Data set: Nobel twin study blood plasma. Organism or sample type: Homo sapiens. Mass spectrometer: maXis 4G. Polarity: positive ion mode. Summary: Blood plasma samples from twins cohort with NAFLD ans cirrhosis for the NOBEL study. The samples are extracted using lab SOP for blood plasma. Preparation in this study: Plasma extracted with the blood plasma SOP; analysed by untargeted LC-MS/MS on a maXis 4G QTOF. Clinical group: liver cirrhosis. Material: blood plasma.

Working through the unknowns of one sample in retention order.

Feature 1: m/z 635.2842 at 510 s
635.2858:100[precursor] 309.1232:51 337.1526:33 327.1736:28 349.1551:27 355.1002:11[C23H15O4+] 184.0744:10[C10H11NNaO+] 321.1205:9 338.1580:9 299.1385:8[C15H20N2NaO3+] 337.0844:8 310.1244:7 328.1809:6 350.1595:5 254.1396:5[C13H20NO4+] 356.1061:4 367.1608:4 241.1376:4
Assignment: Likely formula C35H40N4O6 ([M+Na]+, ion C35H40N4NaO6+). Likely class: Tetrapyrroles and derivatives. This ion alone may not settle the call. Confidence 0.75.

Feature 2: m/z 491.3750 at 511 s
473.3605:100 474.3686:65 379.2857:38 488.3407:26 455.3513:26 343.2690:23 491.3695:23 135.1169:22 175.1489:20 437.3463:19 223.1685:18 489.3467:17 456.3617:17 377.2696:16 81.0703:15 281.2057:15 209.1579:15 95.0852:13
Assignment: The ion is C30H51O5+.

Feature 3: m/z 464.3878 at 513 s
464.3860:100[precursor] 184.0743:82[C5H15NO4P+] 462.3256:17 447.3426:16 411.3246:15 125.0011:15[C2H6O4P+] 461.3291:14 86.0954:10 427.3249:9 291.2314:8 429.3397:8 175.1472:7 407.2334:7 223.1746:7 107.0876:7 316.2330:7 305.2504:6 279.2485:6
Assignment: Tentative composition C25H55NO4P+. Confidence 0.57.

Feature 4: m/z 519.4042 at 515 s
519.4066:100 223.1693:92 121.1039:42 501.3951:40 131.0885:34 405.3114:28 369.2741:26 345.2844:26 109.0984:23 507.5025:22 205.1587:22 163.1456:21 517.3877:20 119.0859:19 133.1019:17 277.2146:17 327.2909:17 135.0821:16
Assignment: Mass differences fit H2O to 501.3951. Fragments with one fitting formula: 135.0821 C9H11O+, 133.1019 C10H13+, 119.0859 C9H11+.

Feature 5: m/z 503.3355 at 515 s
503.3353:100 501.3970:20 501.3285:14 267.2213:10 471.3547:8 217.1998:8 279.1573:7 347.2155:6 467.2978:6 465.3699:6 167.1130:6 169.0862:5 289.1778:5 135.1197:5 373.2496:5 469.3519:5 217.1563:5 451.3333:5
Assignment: Tentative composition C28H48NaO6+. A better scan would help confirm this.

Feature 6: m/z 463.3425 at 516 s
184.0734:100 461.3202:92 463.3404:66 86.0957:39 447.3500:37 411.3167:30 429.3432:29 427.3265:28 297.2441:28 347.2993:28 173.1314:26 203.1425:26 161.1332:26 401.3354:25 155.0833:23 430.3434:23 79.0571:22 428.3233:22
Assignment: Fragments with one fitting formula: 161.1332 C12H17+.

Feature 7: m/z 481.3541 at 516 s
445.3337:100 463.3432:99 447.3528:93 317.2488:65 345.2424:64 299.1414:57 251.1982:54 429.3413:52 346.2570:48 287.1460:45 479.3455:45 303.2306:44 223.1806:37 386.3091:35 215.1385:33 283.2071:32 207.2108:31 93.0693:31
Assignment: Mass differences fit H2O to 463.3432, 2 H2O to 445.3337.

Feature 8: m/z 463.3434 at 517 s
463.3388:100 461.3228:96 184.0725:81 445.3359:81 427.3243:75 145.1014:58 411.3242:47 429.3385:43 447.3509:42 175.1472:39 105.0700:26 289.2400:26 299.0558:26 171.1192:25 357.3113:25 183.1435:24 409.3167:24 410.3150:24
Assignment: Mass differences fit H2O to 445.3359, 2 H2O to 427.3243. Fragments with one fitting formula: 145.1014 C11H13+, 105.0700 C8H9+.

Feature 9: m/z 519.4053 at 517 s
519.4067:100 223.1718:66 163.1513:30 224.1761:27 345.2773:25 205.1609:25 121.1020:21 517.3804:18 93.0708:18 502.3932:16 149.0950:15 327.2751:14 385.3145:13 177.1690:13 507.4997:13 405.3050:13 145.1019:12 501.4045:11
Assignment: Tentative composition C32H55O5+. A better scan would help confirm this.

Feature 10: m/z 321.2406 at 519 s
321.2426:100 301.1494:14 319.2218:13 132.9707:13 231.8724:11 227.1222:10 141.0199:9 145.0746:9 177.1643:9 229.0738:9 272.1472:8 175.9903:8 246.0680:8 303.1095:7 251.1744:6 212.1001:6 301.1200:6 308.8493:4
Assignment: Tentative composition C18H34NaO3+. This ion alone may not settle the call.

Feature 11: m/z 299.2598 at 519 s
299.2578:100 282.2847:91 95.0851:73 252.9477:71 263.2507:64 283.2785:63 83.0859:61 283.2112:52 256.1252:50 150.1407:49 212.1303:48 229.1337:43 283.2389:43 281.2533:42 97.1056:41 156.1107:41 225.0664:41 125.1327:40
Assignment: Tentative composition C18H35O3+. Much of the strong signal is not assigned to this ion.

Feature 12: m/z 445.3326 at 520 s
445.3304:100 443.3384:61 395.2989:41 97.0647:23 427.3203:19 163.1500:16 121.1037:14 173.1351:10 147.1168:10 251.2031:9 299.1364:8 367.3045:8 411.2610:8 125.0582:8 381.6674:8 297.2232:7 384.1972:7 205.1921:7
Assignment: Tentative composition C28H45O4+.

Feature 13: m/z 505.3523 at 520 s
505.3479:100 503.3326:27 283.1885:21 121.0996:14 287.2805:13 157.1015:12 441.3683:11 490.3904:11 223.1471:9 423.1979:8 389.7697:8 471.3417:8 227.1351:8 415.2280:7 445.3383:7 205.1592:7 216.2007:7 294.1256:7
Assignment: Fragments with one fitting formula: 157.1015 C12H13+.

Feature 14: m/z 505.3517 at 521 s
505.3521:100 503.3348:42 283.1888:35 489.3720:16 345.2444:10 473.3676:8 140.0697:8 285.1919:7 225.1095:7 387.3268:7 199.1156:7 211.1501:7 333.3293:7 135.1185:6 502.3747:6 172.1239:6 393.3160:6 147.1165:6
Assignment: Tentative composition C28H50NaO6+.

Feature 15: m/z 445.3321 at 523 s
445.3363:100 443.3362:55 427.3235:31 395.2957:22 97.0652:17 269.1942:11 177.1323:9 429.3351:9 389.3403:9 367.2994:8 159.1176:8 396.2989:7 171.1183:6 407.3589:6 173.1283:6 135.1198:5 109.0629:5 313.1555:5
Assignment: The ion is C28H45O4+.
